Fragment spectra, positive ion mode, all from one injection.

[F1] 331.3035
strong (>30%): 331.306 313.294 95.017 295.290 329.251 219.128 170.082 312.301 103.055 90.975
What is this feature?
Neutral losses: H2O to 313.294. Fragments with one fitting formula: 103.055 C8H7+. Retention time: 8.3 min.

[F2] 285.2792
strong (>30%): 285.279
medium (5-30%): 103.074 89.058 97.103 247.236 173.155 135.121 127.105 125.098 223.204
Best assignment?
Composition C18H37O2+; not identified further. Retention time: 8.5 min.

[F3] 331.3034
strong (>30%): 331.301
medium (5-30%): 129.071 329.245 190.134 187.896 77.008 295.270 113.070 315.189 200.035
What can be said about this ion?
No annotation. Retention time: 8.5 min.

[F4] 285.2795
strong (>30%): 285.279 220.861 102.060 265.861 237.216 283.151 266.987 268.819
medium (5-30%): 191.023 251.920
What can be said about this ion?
Tentative composition C18H37O2+. This scan alone may not settle the call. Some main peaks are unassigned, so the spectrum may be mixed. Retention time: 8.3 min.

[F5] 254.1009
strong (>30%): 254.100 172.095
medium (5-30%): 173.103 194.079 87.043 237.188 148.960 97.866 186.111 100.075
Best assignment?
Tentatively 2-[acetyl(2-acetyloxyethyl)amino]ethyl acetate, CC(=O)OCCN(CCOC(C)=O)C(C)=O (C10H17NO5, [M+Na]+). This scan alone may not settle the call. Retention time: 8.3 min.
Possible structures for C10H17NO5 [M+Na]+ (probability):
2-[acetyl(2-acetyloxyethyl)amino]ethyl acetate, CC(=O)OCCN(CCOC(C)=O)C(C)=O (55%)
none of these (45%)
Peak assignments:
254.100 precursor
194.079 C8H13NNaO3+ (loss of C2H4O2)
100.075 C5H10NO+
87.043 C4H7O2+

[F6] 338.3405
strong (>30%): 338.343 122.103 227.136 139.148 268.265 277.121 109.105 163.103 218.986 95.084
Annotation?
Tentative composition C22H44NO+. This scan alone may not settle the call. Retention time: 8.6 min.

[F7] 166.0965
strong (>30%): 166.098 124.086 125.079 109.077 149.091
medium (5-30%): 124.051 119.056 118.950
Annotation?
Ion C8H12N3O+, likely [M+H]+ of C8H11N3O; structure open. This scan alone may not settle the call. Retention time: 8.6 min.
Peak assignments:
166.098 precursor
124.086 C6H10N3+ (loss of C2H2O)
124.051 C5H6N3O+ (loss of C3H6)
109.077 C6H9N2+ (loss of C2H3NO)

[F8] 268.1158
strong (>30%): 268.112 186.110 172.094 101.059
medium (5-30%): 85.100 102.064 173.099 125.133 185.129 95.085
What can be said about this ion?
Fragments with one fitting formula: 85.100 C6H13+. Retention time: 8.5 min.

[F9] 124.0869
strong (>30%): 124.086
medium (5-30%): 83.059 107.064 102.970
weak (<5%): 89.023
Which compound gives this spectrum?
Composition C6H10N3+; not identified further. Retention time: 8.2 min.

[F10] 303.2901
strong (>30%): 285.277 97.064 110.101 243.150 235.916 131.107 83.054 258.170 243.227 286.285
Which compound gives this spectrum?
Tentative composition C18H39O3+. Another ion of the same compound would help confirm this. Some main peaks are unassigned, so the spectrum may be mixed. Retention time: 8.5 min.

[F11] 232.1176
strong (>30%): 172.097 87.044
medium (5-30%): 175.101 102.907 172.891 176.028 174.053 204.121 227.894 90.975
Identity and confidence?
Tentative composition C10H18NO5+. Retention time: 8.2 min.
Possible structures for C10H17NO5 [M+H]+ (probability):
2-[acetyl(2-acetyloxyethyl)amino]ethyl acetate, CC(=O)OCCN(CCOC(C)=O)C(C)=O (39%)
none of these (61%)
Peak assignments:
172.097 C8H14NO3+ (loss of C2H4O2)
87.044 C4H7O2+

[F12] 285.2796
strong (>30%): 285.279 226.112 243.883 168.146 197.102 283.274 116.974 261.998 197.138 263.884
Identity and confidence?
Tentative composition C18H37O2+. This scan alone may not settle the call. Some main peaks are unassigned, so the spectrum may be mixed. Retention time: 8.4 min.

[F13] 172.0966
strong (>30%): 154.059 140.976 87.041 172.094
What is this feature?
Composition C8H14NO3+; not identified further. This scan alone may not settle the call. Retention time: 8.5 min.

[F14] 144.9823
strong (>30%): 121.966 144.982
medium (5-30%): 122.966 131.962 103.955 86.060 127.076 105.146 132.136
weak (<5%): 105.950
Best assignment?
Reads as inorganic or metal-containing ion. Retention time: 8.6 min.

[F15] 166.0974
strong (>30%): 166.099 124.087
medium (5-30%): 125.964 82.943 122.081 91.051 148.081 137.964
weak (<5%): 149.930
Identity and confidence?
Composition C8H12N3O+; not identified further. This scan alone may not settle the call. Retention time: 8.6 min.

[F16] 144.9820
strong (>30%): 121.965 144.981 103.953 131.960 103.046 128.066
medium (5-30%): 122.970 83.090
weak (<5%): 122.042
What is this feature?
Reads as inorganic or metal-containing ion. Retention time: 8.5 min.

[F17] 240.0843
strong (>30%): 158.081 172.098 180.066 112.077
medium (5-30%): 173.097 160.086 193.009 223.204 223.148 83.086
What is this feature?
Formula candidates: C9H15NNaO5+ (59% of fragment height). Fragments with one fitting formula: 112.077 C6H10NO+, 83.086 C6H11+. Retention time: 8.4 min.

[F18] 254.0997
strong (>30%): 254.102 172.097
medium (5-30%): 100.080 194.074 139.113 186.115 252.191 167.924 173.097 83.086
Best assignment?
Composition C10H17NNaO5+; not identified further. This scan alone may not settle the call. Retention time: 8.3 min.

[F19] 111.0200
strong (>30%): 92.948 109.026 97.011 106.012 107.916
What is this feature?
Tentative composition C2H8O3P+. This scan alone may not settle the call. Some main peaks are unassigned, so the spectrum may be mixed. Retention time: 8.3 min.

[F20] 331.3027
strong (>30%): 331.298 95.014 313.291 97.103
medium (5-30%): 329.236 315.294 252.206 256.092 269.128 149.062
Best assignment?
Neutral losses: H2O to 313.291. Retention time: 8.5 min.

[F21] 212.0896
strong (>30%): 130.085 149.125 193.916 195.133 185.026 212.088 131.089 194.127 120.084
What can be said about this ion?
Tentative composition C8H15NNaO4+. Another ion of the same compound would help confirm this. Retention time: 8.4 min.

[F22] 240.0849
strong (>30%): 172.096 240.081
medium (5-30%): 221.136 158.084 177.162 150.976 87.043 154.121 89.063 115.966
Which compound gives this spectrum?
Formula candidates: C11H14NO5+ (33% of fragment height). Fragments with one fitting formula: 87.043 C4H7O2+. Retention time: 8.6 min.

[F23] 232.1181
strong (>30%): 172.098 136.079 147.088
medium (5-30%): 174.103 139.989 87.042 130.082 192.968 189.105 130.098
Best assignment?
Tentative composition C10H18NO5+. Another ion of the same compound would help confirm this. Retention time: 8.1 min.

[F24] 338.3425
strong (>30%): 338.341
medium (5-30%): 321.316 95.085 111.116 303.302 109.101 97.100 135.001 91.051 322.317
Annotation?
Likely the lipid FA 22:1 amide (C22H43NO, [M+H]+). Retention time: 8.7 min.

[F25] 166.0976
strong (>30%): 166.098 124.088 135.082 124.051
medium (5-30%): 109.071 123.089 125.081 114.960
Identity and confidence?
Composition C8H12N3O+; not identified further. This scan alone may not settle the call. Retention time: 8.7 min.

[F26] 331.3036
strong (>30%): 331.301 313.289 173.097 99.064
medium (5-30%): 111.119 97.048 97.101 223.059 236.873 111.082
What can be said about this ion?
Fragments with one fitting formula: 111.082 C7H11O+, 97.101 C7H13+. Retention time: 8.5 min.

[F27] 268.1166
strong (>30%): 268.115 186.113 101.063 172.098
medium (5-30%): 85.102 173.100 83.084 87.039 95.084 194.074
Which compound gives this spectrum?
Composition C11H19NNaO5+; not identified further. This scan alone may not settle the call. Retention time: 8.6 min.

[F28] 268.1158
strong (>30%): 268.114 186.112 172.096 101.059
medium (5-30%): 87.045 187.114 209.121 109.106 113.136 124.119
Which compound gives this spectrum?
Ion C11H19NNaO5+, likely [M+Na]+ of C11H19NO5; structure open. This scan alone may not settle the call. Retention time: 8.6 min.
Possible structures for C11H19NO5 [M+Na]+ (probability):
CCC(=O)OCCN(CCOC(C)=O)C(C)=O (in silico) (10%)
2-[formyl(2-propanoyloxyethyl)amino]ethyl propanoate, CCC(=O)OCCN(C=O)CCOC(=O)CC (8%)
none of these (82%)
Peak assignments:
268.114 precursor
186.112 C9H16NO3+ (loss of C2H3NaO2)
172.096 C8H14NO3+ (loss of C3H5NaO2)
101.059 C5H9O2+
87.045 C4H7O2+

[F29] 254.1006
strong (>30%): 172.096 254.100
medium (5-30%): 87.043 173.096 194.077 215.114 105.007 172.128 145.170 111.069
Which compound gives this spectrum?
Tentative composition C10H17NNaO5+. Retention time: 8.2 min.
Possible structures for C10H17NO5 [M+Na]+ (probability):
2-[acetyl(2-acetyloxyethyl)amino]ethyl acetate, CC(=O)OCCN(CCOC(C)=O)C(C)=O (38%)
none of these (62%)
Peak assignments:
254.100 precursor
194.077 C8H13NNaO3+ (loss of C2H4O2)
172.096 C8H14NO3+ (loss of C2H3NaO2)
87.043 C4H7O2+

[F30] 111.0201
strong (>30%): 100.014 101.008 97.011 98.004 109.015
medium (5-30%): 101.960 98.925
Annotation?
Tentative composition C2H8O3P+. This scan alone may not settle the call. Some main peaks are unassigned, so the spectrum may be mixed. Retention time: 8.3 min.

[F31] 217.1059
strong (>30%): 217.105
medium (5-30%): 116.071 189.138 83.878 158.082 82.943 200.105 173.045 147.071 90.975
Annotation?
Reads as inorganic or metal-containing ion. This scan alone may not settle the call. Retention time: 8.7 min.

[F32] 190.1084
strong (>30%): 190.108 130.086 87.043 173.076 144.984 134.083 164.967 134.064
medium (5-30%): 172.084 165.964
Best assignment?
Tentative composition C8H16NO4+. Retention time: 8.6 min.

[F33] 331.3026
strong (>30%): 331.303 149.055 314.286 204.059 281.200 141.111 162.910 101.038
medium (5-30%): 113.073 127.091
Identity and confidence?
Fragments with one fitting formula: 101.038 C8H5+. Retention time: 8.6 min.

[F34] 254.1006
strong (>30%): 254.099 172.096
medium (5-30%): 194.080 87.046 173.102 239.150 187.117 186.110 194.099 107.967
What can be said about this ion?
Tentatively 2-[acetyl(2-acetyloxyethyl)amino]ethyl acetate, CC(=O)OCCN(CCOC(C)=O)C(C)=O (C10H17NO5, [M+Na]+). Likely class: Carboxylic acids and derivatives. This scan alone may not settle the call. Retention time: 8.3 min.
Possible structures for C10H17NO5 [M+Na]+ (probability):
2-[acetyl(2-acetyloxyethyl)amino]ethyl acetate, CC(=O)OCCN(CCOC(C)=O)C(C)=O (54%)
none of these (46%)
Peak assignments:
254.099 precursor
194.080 C8H13NNaO3+ (loss of C2H4O2)

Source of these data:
Sample origin: Homo sapiens
Mass spectrometer: maXis
Study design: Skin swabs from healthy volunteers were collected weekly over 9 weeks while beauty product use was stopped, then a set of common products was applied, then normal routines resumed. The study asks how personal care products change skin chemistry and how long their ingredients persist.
Method: C18 positive ESI, maXis Q-TOF
Data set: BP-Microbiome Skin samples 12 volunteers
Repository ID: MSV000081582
